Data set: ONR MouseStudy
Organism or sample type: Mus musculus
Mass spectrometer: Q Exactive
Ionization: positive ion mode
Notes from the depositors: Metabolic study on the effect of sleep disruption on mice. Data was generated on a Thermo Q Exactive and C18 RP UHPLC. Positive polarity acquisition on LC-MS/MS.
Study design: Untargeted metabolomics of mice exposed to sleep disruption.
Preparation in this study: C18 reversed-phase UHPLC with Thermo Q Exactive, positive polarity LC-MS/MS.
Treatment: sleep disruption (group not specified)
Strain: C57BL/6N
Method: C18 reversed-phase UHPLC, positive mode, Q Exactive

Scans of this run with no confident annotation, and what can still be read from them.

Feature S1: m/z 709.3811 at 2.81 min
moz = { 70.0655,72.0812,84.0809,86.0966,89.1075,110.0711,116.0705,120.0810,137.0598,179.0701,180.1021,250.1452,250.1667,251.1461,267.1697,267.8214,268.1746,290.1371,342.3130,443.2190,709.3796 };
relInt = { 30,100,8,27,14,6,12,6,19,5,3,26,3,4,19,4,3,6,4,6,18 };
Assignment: Low-mass fragments fit 120.0810 C8H10N+, 116.0705 C5H10NO2+, 89.1075 C4H13N2+, 86.0966 C5H12N+, 84.0809 C5H10N+, 72.0812 C4H10N+, 70.0655 C4H8N+. Possible markers: 86.0966 (leucine or isoleucine immonium), 70.0655 (proline immonium).

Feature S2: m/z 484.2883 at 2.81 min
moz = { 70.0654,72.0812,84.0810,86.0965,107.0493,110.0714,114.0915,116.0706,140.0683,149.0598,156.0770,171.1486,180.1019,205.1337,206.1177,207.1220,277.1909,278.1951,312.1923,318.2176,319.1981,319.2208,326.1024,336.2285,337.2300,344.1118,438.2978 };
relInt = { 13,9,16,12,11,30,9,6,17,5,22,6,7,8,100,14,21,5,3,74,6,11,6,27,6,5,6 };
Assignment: Ion formula probably C23H43NNaO8+. This ion alone may not settle the call.
Peak formulas, by exact mass: 70.0654 C4H8N+; 72.0812 C4H10N+; 84.0810 C5H10N+; 86.0965 C5H12N+; 107.0493 C7H7O+; 114.0915 C6H12NO+; 116.0706 C5H10NO2+; 140.0683 C5H11NNaO2+; 149.0598 C9H9O2+; 180.1019 C10H14NO2+; 206.1177 C12H16NO2+

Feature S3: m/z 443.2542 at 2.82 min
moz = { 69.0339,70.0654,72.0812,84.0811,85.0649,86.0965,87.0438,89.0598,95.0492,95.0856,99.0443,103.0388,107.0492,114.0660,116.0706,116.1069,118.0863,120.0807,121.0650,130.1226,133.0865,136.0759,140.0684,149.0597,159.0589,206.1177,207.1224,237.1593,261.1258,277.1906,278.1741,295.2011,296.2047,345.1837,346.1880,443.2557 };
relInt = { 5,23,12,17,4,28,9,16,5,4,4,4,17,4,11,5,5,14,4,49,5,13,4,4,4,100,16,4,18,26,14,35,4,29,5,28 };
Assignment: Likely formula C25H34N2O5 ([M+H]+, ion C25H35N2O5+). A better scan would help confirm this.
Chance of each structure for C25H34N2O5 [M+H]+: O=C(CCc1ccc(O)cc1)NCCCN(CCCCO)C(=O)CCc1ccc(O)cc1 (in silico) (13%); none of these (87%)
Peak formulas, by exact mass: 69.0339 C4H5O+; 70.0654 C4H8N+; 72.0812 C4H10N+; 84.0811 C5H10N+; 85.0649 C5H9O+; 86.0965 C5H12N+; 87.0438 C4H7O2+; 95.0492 C6H7O+; 95.0856 C7H11+; 99.0443 C5H7O2+; 107.0492 C7H7O+; 116.0706 C5H10NO2+; 116.1069 C6H14NO+; 118.0863 C5H12NO2+; 120.0807 C8H10N+; 130.1226 C7H16NO+; 136.0759 C8H10NO+; 149.0597 C9H9O2+; 206.1177 C12H16NO2+; 237.1593 C13H21N2O2+; 277.1906 C16H25N2O2+; 278.1741 C16H24NO3+; 295.2011 C16H27N2O3+; 345.1837 C24H25O2+ (CH10N2O3 lost); 443.2557 C25H35N2O5+ (precursor)

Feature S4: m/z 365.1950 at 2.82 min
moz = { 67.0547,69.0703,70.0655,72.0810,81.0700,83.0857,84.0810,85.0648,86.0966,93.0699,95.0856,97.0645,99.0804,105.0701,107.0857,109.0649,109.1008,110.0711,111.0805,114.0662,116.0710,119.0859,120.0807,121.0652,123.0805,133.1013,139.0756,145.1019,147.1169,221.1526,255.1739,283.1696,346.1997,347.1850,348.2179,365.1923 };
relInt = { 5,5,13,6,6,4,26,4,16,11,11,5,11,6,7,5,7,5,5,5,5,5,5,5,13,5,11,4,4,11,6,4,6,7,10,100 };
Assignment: Neutral losses: H2O to 347.1850. Low-mass fragments fit 147.1169 C11H15+, 145.1019 C11H13+, 133.1013 C10H13+, 120.0807 C8H10N+, 119.0859 C9H11+, 116.0710 C5H10NO2+, 109.1008 C8H13+, 107.0857 C8H11+, 105.0701 C8H9+, 95.0856 C7H11+, 93.0699 C7H9+, 86.0966 C5H12N+, 84.0810 C5H10N+, 83.0857 C6H11+, 81.0700 C6H9+, 72.0810 C4H10N+, 70.0655 C4H8N+, 69.0703 C5H9+, 67.0547 C5H7+. Possible markers: 120.0807 (phenylalanine immonium), 86.0966 (leucine or isoleucine immonium), 84.0810 (lysine or pipecolate immonium).

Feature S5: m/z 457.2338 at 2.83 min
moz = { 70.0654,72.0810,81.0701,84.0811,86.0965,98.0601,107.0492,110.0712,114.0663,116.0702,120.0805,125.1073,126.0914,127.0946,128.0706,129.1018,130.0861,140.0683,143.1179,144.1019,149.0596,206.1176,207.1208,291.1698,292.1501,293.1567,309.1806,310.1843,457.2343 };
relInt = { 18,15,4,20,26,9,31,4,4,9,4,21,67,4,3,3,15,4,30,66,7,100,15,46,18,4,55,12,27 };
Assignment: Ion formula probably C25H33N2O6+.
Chance of each structure for C25H32N2O6 [M+H]+: O=C(O)CCCN(CCCNC(=O)CCc1ccc(O)cc1)C(=O)CCc1ccc(O)cc1 (in silico) (12%); none of these (88%)
Peak formulas, by exact mass: 70.0654 C4H8N+; 72.0810 C4H10N+; 81.0701 C6H9+; 84.0811 C5H10N+; 86.0965 C5H12N+; 98.0601 C5H8NO+; 107.0492 C7H7O+; 116.0702 C5H10NO2+; 125.1073 C7H13N2+; 126.0914 C7H12NO+; 130.0861 C6H12NO2+; 143.1179 C7H15N2O+; 144.1019 C7H14NO2+; 149.0596 C9H9O2+; 206.1176 C12H16NO2+; 291.1698 C16H23N2O3+; 309.1806 C16H25N2O4+; 457.2343 C25H33N2O6+ (precursor)

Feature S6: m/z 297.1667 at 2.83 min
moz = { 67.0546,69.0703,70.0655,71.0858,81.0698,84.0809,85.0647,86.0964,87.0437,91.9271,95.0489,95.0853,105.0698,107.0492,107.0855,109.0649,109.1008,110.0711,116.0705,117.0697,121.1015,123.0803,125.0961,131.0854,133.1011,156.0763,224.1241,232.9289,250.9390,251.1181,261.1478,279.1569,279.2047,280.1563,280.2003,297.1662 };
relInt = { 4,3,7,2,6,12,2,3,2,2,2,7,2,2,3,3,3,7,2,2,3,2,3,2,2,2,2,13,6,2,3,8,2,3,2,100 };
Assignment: Neutral losses: H2O to 279.1569. Low-mass fragments fit 133.1011 C10H13+, 131.0854 C10H11+, 121.1015 C9H13+, 117.0697 C9H9+, 116.0705 C5H10NO2+, 109.1008 C8H13+, 107.0855 C8H11+, 105.0698 C8H9+, 95.0853 C7H11+, 87.0437 C4H7O2+, 86.0964 C5H12N+, 84.0809 C5H10N+, 81.0698 C6H9+, 71.0858 C5H11+, 70.0655 C4H8N+, 69.0703 C5H9+, 67.0546 C5H7+. Possible markers: 86.0964 (leucine or isoleucine immonium), 84.0809 (lysine or pipecolate immonium), 70.0655 (proline immonium).

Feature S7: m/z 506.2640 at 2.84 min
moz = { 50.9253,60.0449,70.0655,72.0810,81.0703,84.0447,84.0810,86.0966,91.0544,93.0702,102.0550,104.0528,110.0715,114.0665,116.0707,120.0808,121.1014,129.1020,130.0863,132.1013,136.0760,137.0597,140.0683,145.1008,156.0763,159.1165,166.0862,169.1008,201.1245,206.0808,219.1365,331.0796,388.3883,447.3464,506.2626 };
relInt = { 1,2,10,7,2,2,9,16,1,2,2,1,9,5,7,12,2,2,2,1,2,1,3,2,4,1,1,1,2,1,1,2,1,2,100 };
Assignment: Low-mass fragments fit 169.1008 C13H13+, 159.1165 C12H15+, 145.1008 C11H13+, 121.1014 C9H13+, 120.0808 C8H10N+, 116.0707 C5H10NO2+, 102.0550 C4H8NO2+, 93.0702 C7H9+, 91.0544 C7H7+, 86.0966 C5H12N+, 84.0810 C5H10N+, 84.0447 C4H6NO+, 81.0703 C6H9+, 72.0810 C4H10N+, 70.0655 C4H8N+, 60.0449 C2H6NO+. Possible markers: 120.0808 (phenylalanine immonium), 86.0966 (leucine or isoleucine immonium), 84.0810 (lysine or pipecolate immonium). Ranked ion formulas (unconfirmed): C29H36N3O5+, score 0.17.

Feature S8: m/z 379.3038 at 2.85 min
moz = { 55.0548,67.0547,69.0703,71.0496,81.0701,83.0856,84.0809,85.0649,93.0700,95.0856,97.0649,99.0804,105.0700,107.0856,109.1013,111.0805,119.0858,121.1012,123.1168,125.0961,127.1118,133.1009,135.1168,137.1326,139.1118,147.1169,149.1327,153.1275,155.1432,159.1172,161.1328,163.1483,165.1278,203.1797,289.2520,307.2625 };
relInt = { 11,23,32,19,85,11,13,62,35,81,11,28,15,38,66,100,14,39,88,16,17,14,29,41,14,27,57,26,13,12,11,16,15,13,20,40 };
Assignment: Low-mass fragments fit 163.1483 C12H19+, 161.1328 C12H17+, 159.1172 C12H15+, 149.1327 C11H17+, 147.1169 C11H15+, 137.1326 C10H17+, 135.1168 C10H15+, 133.1009 C10H13+, 123.1168 C9H15+, 121.1012 C9H13+, 119.0858 C9H11+, 109.1013 C8H13+, 107.0856 C8H11+, 105.0700 C8H9+, 95.0856 C7H11+, 93.0700 C7H9+, 84.0809 C5H10N+, 83.0856 C6H11+, 81.0701 C6H9+, 69.0703 C5H9+, 67.0547 C5H7+, 55.0548 C4H7+.

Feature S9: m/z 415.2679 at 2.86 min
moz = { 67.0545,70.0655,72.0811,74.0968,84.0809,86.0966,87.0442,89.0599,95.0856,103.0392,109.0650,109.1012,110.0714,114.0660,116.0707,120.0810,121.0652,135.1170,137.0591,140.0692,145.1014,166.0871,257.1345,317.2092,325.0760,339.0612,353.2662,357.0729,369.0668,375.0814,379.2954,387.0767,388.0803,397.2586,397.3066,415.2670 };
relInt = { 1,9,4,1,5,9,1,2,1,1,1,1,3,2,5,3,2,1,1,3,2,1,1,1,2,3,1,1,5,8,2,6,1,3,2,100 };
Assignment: Neutral losses: H2O to 397.2586. Low-mass fragments fit 145.1014 C11H13+, 135.1170 C10H15+, 120.0810 C8H10N+, 116.0707 C5H10NO2+, 109.1012 C8H13+, 103.0392 C4H7O3+, 95.0856 C7H11+, 89.0599 C4H9O2+, 87.0442 C4H7O2+, 86.0966 C5H12N+, 84.0809 C5H10N+, 74.0968 C4H12N+, 72.0811 C4H10N+, 70.0655 C4H8N+, 67.0545 C5H7+. Possible markers: 120.0810 (phenylalanine immonium), 89.0599 (polyethylene glycol unit), 86.0966 (leucine or isoleucine immonium).

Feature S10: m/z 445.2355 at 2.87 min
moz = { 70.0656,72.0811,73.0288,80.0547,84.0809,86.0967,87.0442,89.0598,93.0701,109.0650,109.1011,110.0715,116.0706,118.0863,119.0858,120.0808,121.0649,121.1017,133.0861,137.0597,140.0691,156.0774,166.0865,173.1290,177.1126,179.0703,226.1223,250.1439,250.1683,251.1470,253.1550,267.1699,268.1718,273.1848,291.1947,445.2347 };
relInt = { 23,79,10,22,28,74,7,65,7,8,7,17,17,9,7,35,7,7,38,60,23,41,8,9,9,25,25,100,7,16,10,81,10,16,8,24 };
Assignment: [M+H]+ of C24H32N2O6; best candidate, uncertain: JBIR-94, COc1cc(CCC(=O)NCCCCNC(=O)CCc2ccc(O)c(OC)c2)ccc1O. A better scan would help confirm this.
Chance of each structure for C24H32N2O6 [M+H]+: JBIR-94, COc1cc(CCC(=O)NCCCCNC(=O)CCc2ccc(O)c(OC)c2)ccc1O (51%); COc1ccc(CCC(=O)NCCCCNC(=O)CCc2ccc(OC)c(O)c2)cc1O (in silico) (3%); none of these (46%)
Peak formulas, by exact mass: 70.0656 C4H8N+; 72.0811 C4H10N+; 73.0288 C3H5O2+; 84.0809 C5H10N+; 86.0967 C5H12N+; 87.0442 C4H7O2+; 93.0701 C7H9+; 109.0650 C7H9O+; 109.1011 C8H13+; 116.0706 C5H10NO2+; 118.0863 C5H12NO2+; 119.0858 C9H11+; 120.0808 C8H10N+; 121.0649 C8H9O+; 121.1017 C9H13+; 137.0597 C8H9O2+; 166.0865 C9H12NO2+; 173.1290 C8H17N2O2+; 179.0703 C10H11O3+; 226.1223 C15H16NO+; 250.1439 C14H20NO3+; 253.1550 C13H21N2O3+; 267.1699 C14H23N2O3+; 273.1848 C18H25O2+; 291.1947 C18H27O3+; 445.2347 C24H33N2O6+ (precursor)

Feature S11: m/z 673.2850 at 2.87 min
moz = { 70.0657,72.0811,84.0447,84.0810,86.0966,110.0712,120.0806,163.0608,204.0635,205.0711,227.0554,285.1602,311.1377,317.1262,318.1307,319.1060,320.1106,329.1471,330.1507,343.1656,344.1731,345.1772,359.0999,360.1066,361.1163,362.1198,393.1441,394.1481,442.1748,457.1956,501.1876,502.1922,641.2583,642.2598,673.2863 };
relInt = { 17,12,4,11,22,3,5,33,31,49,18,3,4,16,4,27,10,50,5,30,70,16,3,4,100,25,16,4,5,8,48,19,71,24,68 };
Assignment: Ion formula probably C34H42N4NaO9+. A better scan would help confirm this.
Peak formulas, by exact mass: 70.0657 C4H8N+; 72.0811 C4H10N+; 84.0447 C4H6NO+; 84.0810 C5H10N+; 86.0966 C5H12N+; 120.0806 C8H10N+; 204.0635 C9H11NNaO3+; 344.1731 C20H23N3NaO+; 641.2583 C33H38N4NaO8+ (CH4O lost); 673.2863 C34H42N4NaO9+ (precursor)

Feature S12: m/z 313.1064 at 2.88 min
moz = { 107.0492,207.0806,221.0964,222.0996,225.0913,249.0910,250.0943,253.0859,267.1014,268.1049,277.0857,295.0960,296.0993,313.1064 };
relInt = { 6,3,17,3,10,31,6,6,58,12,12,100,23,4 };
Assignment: Likely formula C18H16O5 ([M+H]+, ion C18H17O5+).
Peak formulas, by exact mass: 107.0492 C7H7O+; 221.0964 C16H13O+ (C2H4O4 lost); 225.0913 C15H13O2+ (C3H4O3 lost); 249.0910 C17H13O2+ (CH2O2 + H2O lost); 253.0859 C16H13O3+ (C2H4O2 lost); 267.1014 C17H15O3+ (CH2O2 lost); 277.0857 C18H13O3+ (2 H2O lost); 295.0960 C18H15O4+ (H2O lost); 313.1064 C18H17O5+ (precursor)

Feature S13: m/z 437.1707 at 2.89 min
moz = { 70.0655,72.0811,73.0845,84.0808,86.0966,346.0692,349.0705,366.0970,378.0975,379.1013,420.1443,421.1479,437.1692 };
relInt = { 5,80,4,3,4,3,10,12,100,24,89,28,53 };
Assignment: Ion formula probably C24H25N2O6+.
Peak formulas, by exact mass: 70.0655 C4H8N+; 72.0811 C4H10N+; 86.0966 C5H12N+; 349.0705 C20H13O6+ (C4H12N2 lost); 366.0970 C20H16NO6+ (C4H9N lost); 378.0975 C21H16NO6+ (C3H9N lost); 420.1443 C24H22NO6+ (NH3 lost); 437.1692 C24H25N2O6+ (precursor)

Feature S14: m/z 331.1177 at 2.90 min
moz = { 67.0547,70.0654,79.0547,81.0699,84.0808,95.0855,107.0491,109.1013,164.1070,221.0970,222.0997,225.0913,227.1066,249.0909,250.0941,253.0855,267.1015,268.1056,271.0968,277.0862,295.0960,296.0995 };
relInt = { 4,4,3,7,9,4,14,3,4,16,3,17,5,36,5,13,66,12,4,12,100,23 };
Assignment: Likely formula C18H18O6 ([M+H]+, ion C18H19O6+).
Chance of each structure for C18H18O6 [M+H]+: O=C(O)CCc1ccc(O)c(-c2cc(CCC(=O)O)ccc2O)c1 (26%); O=C(O)CCc1ccc(Oc2cc(CCC(=O)O)ccc2O)cc1 (8%); none of these (66%)
Peak formulas, by exact mass: 81.0699 C6H9+; 95.0855 C7H11+; 107.0491 C7H7O+; 221.0970 C16H13O+; 225.0913 C15H13O2+; 227.1066 C15H15O2+; 249.0909 C17H13O2+ (CH6O4 lost); 253.0855 C16H13O3+ (C2H6O3 lost); 267.1015 C17H15O3+ (CH2O2 + H2O lost); 277.0862 C18H13O3+ (3 H2O lost); 295.0960 C18H15O4+ (2 H2O lost)

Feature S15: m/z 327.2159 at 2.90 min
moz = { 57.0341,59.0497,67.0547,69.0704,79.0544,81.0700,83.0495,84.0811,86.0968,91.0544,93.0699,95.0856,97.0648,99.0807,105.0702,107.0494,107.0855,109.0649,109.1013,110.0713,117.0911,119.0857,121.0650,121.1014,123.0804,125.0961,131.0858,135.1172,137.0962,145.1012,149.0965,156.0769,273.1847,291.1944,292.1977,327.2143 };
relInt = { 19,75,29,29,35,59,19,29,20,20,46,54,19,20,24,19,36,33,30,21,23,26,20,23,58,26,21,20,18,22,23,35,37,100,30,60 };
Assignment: Neutral losses: 2 H2O to 291.1944, 3 H2O to 273.1847. Low-mass fragments fit 145.1012 C11H13+, 135.1172 C10H15+, 131.0858 C10H11+, 121.1014 C9H13+, 119.0857 C9H11+, 109.1013 C8H13+, 107.0855 C8H11+, 105.0702 C8H9+, 95.0856 C7H11+, 93.0699 C7H9+, 91.0544 C7H7+, 86.0968 C5H12N+, 84.0811 C5H10N+, 81.0700 C6H9+, 79.0544 C6H7+, 69.0704 C5H9+, 67.0547 C5H7+, 59.0497 C3H7O+, 57.0341 C3H5O+. Possible markers: 91.0544 (benzyl or tropylium), 86.0968 (leucine or isoleucine immonium), 84.0811 (lysine or pipecolate immonium).

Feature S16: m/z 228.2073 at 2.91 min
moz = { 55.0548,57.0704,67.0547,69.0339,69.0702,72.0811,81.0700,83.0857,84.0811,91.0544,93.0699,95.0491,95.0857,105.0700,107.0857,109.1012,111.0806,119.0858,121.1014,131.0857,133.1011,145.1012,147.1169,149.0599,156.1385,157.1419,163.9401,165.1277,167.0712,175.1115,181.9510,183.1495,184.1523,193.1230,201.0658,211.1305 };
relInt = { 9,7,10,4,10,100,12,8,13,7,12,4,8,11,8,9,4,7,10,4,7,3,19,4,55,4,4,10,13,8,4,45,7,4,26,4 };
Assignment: Ion formula C12H26N3O+; adduct and structure open. A better scan would help confirm this.
Peak formulas, by exact mass: 55.0548 C4H7+; 57.0704 C4H9+; 67.0547 C5H7+; 69.0702 C5H9+; 72.0811 C4H10N+; 81.0700 C6H9+; 83.0857 C6H11+; 84.0811 C5H10N+; 91.0544 C7H7+; 93.0699 C7H9+; 95.0857 C7H11+; 105.0700 C8H9+; 107.0857 C8H11+; 109.1012 C8H13+; 111.0806 C7H11O+; 119.0858 C9H11+; 121.1014 C9H13+; 156.1385 C9H18NO+ (C3H8N2 lost); 183.1495 C10H19N2O+ (C2H7N lost)
